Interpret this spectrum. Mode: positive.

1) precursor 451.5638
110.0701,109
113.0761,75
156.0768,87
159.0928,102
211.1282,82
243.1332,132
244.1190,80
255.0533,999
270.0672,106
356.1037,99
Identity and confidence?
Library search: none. No formula scored well. Elutes at 2.6 min.

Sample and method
Species: Homo sapiens
Mass spectrometer: maXis
Method: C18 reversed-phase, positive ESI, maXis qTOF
Material: sputum
Data set: Cross Sectional CF Sputum Samples
Keywords: cystic fibrosis, sputum
